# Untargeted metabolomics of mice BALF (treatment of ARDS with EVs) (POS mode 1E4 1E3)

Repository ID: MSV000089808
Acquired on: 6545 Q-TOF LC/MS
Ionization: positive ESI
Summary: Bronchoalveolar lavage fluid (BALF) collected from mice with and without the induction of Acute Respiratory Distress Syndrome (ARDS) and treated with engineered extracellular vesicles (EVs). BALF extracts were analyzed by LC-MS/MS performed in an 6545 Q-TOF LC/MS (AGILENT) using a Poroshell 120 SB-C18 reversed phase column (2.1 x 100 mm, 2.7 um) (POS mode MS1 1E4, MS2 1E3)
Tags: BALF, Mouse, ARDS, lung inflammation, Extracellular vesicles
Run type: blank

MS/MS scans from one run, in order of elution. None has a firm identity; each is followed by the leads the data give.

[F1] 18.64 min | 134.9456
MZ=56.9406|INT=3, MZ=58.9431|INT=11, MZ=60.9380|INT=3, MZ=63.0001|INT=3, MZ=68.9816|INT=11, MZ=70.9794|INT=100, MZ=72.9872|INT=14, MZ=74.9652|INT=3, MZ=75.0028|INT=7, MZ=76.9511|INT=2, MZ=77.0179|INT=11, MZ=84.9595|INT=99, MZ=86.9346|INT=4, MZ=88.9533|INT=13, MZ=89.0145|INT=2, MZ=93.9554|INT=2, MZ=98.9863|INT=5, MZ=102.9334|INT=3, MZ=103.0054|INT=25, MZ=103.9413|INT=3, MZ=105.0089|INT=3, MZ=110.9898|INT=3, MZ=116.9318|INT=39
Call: Likely inorganic or metal-containing ion. Confidence 0.80.

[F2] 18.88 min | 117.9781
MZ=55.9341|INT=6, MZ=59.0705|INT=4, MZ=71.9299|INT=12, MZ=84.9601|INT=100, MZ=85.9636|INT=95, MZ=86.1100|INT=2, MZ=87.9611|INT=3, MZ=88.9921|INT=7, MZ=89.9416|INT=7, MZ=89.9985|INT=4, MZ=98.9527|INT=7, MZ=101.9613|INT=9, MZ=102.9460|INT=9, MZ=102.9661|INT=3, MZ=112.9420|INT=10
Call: Likely inorganic or metal-containing ion. Confidence 0.80.

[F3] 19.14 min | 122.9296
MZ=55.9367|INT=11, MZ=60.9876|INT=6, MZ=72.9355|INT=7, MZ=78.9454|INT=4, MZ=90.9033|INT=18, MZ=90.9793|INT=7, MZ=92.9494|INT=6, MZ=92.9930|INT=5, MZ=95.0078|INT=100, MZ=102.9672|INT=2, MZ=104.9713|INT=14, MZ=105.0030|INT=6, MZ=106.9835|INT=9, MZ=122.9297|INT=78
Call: Likely inorganic or metal-containing ion. This scan alone may not settle the call. Confidence 0.67.

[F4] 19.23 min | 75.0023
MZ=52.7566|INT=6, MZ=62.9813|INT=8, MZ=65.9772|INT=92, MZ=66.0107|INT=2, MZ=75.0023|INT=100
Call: Likely inorganic or metal-containing ion. This scan alone may not settle the call. Confidence 0.78.

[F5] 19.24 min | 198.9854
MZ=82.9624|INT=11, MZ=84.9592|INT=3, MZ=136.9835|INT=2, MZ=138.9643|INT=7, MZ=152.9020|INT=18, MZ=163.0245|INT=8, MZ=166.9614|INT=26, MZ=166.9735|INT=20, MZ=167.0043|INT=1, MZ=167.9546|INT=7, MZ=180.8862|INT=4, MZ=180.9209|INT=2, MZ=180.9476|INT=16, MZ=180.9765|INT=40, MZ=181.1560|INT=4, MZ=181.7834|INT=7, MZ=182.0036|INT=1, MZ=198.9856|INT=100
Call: Likely inorganic or metal-containing ion. This scan alone may not settle the call. Confidence 0.78.

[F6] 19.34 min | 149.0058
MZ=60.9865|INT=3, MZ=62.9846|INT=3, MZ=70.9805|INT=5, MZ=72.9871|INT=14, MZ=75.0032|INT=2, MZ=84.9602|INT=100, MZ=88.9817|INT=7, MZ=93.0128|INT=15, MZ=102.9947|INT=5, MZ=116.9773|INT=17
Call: Likely inorganic or metal-containing ion. Confidence 0.80.

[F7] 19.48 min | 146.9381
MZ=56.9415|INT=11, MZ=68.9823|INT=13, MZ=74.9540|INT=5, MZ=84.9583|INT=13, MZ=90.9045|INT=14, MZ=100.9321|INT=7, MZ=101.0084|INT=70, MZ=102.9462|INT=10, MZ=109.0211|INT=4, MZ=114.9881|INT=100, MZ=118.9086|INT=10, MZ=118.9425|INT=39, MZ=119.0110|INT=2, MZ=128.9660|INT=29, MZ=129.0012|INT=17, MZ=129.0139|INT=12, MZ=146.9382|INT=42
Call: Likely inorganic or metal-containing ion. Confidence 0.80.

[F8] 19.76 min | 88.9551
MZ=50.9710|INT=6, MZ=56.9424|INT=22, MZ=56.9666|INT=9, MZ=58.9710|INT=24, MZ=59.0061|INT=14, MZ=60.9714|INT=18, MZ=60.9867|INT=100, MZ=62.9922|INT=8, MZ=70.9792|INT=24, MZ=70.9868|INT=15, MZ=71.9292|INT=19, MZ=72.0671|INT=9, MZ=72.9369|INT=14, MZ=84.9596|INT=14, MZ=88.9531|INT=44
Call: Likely inorganic or metal-containing ion. Confidence 0.80.

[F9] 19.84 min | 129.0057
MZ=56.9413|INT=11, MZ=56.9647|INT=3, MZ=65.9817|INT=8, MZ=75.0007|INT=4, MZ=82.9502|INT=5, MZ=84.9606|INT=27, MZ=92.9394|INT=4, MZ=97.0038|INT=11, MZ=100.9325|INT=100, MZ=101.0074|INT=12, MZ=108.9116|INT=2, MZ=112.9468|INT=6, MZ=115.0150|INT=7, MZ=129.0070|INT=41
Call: Likely inorganic or metal-containing ion. Confidence 0.80.

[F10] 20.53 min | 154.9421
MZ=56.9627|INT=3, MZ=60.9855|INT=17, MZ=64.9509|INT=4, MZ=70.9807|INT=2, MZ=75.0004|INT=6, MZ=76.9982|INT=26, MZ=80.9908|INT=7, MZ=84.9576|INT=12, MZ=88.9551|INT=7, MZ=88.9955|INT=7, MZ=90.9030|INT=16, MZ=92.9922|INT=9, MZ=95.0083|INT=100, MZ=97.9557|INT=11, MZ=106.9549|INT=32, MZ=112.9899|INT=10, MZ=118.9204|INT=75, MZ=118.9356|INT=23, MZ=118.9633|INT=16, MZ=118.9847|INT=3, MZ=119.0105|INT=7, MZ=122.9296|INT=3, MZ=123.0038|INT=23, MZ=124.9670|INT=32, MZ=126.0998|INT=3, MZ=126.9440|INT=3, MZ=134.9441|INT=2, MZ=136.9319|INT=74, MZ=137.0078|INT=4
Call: Likely inorganic or metal-containing ion. Confidence 0.80.

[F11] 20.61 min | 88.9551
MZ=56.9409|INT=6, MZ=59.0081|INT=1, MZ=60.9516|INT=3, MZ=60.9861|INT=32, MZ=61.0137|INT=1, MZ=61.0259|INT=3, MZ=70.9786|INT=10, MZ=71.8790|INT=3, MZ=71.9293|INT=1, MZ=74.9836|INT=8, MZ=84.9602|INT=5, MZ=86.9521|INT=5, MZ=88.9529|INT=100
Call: Likely inorganic or metal-containing ion. Confidence 0.80.

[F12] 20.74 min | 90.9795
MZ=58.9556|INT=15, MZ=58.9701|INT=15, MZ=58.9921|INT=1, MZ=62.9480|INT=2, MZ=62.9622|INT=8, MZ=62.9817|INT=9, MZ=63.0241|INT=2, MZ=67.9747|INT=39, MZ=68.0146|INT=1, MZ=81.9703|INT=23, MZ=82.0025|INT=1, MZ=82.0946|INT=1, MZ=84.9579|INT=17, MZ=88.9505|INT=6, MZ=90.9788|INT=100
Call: Likely inorganic or metal-containing ion. Confidence 0.80.

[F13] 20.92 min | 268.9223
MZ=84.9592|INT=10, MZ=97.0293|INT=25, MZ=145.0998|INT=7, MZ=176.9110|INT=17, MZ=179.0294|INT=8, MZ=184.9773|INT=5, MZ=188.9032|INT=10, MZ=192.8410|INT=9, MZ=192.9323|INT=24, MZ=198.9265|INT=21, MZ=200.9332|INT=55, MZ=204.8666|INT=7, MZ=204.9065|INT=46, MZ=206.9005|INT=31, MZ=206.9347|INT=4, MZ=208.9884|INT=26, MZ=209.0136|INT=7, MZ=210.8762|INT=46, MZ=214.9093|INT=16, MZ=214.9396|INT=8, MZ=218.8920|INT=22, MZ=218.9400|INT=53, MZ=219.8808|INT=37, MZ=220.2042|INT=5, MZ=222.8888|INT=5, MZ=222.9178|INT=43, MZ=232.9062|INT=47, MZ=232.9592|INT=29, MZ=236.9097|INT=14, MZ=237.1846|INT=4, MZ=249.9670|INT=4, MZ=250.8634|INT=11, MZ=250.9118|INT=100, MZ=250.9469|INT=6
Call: Neutral losses: H2O to 250.9118, CH2O2 to 222.9178, CH2O2 + H2O to 204.9065.

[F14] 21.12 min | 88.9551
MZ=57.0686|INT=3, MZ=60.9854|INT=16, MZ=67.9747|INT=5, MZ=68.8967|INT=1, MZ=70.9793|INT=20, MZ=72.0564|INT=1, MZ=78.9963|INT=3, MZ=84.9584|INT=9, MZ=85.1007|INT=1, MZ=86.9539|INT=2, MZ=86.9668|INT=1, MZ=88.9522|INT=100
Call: Likely inorganic or metal-containing ion. Confidence 0.80.

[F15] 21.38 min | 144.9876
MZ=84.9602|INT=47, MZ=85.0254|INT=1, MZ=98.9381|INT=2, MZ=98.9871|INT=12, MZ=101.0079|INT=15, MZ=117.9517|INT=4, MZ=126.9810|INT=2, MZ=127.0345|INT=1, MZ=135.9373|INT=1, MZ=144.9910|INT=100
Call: Likely inorganic or metal-containing ion. Confidence 0.80.

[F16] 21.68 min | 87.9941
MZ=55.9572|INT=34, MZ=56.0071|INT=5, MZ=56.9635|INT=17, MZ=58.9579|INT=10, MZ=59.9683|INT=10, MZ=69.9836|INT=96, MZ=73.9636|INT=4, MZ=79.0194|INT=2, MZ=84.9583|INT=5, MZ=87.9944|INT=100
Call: Likely inorganic or metal-containing ion. Confidence 0.80.
